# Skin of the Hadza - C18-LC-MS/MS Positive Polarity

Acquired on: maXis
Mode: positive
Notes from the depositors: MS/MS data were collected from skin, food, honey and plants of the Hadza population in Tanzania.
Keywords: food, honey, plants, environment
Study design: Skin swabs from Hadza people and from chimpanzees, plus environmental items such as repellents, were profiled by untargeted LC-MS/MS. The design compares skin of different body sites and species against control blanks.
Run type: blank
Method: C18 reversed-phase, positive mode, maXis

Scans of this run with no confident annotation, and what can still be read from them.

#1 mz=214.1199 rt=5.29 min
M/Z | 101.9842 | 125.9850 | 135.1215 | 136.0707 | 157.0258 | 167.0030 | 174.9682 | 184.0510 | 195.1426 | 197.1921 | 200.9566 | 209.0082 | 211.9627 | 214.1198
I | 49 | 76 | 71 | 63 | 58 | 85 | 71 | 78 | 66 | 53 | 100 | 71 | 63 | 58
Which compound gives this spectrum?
Tentative composition C12H17NNaO+. Another ion of the same compound would help confirm this. Some main peaks are unassigned, so the spectrum may be mixed.

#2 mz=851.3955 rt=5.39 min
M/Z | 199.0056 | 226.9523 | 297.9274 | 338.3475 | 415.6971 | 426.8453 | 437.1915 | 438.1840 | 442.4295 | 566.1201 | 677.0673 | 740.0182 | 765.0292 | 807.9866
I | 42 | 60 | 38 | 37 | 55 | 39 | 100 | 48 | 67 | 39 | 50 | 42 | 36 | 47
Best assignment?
Tentative composition C48H60NaO12+. A better scan would help confirm this. Some main peaks are unassigned, so the spectrum may be mixed.

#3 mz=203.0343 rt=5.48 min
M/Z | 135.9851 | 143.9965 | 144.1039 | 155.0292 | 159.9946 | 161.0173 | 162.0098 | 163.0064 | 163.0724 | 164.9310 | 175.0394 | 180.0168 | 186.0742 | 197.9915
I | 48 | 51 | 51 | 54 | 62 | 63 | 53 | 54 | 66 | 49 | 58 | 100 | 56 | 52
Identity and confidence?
Mass differences fit CO to 175.0394.

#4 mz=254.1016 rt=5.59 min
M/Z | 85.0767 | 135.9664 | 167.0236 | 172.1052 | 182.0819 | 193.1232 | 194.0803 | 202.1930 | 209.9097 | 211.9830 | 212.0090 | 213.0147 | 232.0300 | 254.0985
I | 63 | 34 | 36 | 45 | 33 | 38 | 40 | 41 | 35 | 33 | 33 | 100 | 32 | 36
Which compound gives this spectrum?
Mass differences fit C2H4O2 to 194.0803. Low-mass fragments fit 85.0767 C4H9N2+.

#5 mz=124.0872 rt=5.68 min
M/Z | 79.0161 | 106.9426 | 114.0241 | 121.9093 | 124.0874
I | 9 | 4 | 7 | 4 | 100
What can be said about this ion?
Ion C6H10N3+, likely [M+H]+ of C6H9N3; structure open.

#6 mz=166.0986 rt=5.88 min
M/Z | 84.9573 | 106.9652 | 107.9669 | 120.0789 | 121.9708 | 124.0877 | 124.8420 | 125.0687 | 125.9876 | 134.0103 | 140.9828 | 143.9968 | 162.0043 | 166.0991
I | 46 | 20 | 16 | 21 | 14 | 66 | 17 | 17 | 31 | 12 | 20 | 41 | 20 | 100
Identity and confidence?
Mass differences fit C2H2O to 124.0877. The ion is C8H12N3O+. A better scan would help confirm this. Some main peaks are unassigned, so the spectrum may be mixed.

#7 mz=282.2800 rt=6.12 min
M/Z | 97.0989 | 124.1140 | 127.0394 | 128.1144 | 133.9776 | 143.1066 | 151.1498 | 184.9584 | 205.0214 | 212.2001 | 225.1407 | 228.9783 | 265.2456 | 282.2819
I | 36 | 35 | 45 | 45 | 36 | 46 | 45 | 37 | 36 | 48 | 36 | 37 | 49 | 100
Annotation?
Main product ions: 212.2001 C13H26NO+, 151.1498 C11H19+. Tentative composition C18H36NO+. Some main peaks are unassigned, so the spectrum may be mixed.

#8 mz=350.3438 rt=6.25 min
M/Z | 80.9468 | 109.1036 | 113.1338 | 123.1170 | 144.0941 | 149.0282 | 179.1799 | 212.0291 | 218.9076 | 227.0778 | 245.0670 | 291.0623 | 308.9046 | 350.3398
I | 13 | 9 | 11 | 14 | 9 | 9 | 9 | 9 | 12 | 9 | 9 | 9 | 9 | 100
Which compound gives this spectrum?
Tentative composition C23H44NO+. Another ion of the same compound would help confirm this.
